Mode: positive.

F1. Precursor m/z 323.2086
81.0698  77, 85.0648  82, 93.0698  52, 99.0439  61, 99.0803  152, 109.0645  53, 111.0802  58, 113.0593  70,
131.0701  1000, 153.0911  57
Low-mass fragments fit 131.0701 C6H11O3+, 113.0593 C6H9O2+, 111.0802 C7H11O+, 109.0645 C7H9O+, 99.0803 C6H11O+, 99.0439 C5H7O2+, 93.0698 C7H9+, 85.0648 C5H9O+, 81.0698 C6H9+. No confident formula. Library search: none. Retention time: 195 s.

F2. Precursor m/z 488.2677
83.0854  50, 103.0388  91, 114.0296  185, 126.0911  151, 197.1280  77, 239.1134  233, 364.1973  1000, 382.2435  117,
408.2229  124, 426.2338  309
Low-mass fragments fit 126.0911 C7H12NO+, 103.0388 C4H7O3+. No confident formula. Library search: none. Retention time: 193 s.

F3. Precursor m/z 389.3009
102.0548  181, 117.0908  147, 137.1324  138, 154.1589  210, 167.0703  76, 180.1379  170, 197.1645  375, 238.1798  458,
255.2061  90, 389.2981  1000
Low-mass fragments fit 167.0703 C9H11O3+, 154.1589 C10H20N+, 137.1324 C10H17+, 117.0908 C6H13O2+, 102.0548 C4H8NO2+. Candidate ion formulas, none certain: C20H41N2O5+ (score 0.32, explains 80%). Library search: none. Retention time: 196 s.

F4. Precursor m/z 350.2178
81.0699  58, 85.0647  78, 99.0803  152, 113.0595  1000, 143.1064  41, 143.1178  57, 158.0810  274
Low-mass fragments fit 158.0810 C7H12NO3+, 143.1178 C7H15N2O+, 113.0595 C6H9O2+, 99.0803 C6H11O+, 85.0647 C5H9O+, 81.0699 C6H9+. Candidate ion formulas, none certain: C17H28N5O3+ (score 0.45, explains 90%); C16H32NO7+ (score 0.11, explains 80%). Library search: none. Retention time: 192 s.

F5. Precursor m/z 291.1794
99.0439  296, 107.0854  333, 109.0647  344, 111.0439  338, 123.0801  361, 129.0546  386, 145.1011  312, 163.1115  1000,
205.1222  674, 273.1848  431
C14H27O6+; most likely C14H26O6 as [M+H]+. No structure assigned. This scan alone may not settle the call. (p = 0.90). Retention time: 195 s.
Peak assignments: 99.0439 = C5H7O2+; 107.0854 = C8H11+; 109.0647 = C7H9O+; 111.0439 = C6H7O2+; 123.0801 = C8H11O+; 129.0546 = C6H9O3+; 145.1011 = C11H13+; 163.1115 = C11H15O+; 205.1222 = C13H17O2+ (CH10O4 lost)

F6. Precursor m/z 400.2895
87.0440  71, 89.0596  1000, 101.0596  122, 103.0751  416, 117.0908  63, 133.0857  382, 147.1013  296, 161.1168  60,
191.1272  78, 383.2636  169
C18H42NO8+; most likely C18H38O8 as [M+NH4]+. No structure assigned. Likely class: Organooxygen compounds. (p = 0.85). Retention time: 194 s.
Peak assignments: 87.0440 = C4H7O2+; 89.0596 = C4H9O2+; 101.0596 = C5H9O2+; 103.0751 = C5H11O2+; 117.0908 = C6H13O2+; 133.0857 = C6H13O3+; 147.1013 = C7H15O3+; 161.1168 = C8H17O3+; 191.1272 = C9H19O4+; 383.2636 = C18H39O8+ (NH3 lost)

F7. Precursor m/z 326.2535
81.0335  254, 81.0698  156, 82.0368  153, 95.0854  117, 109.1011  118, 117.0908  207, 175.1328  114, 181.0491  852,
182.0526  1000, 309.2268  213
Tentative composition C15H36NO6+. Another ion of the same compound would help confirm this. Retention time: 196 s.

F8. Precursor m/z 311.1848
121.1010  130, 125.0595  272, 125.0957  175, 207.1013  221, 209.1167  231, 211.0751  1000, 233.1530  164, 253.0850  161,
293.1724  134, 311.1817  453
Reads as calcium adduct ion (CaC11H31N2O5+). (p = 0.59). Retention time: 192 s.

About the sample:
Study organism: Homo sapiens
Acquired on: Q Exactive
Material: surface swab
Extract: ethanol
Setting: house
Data set: Homechem LCMS data
Tags: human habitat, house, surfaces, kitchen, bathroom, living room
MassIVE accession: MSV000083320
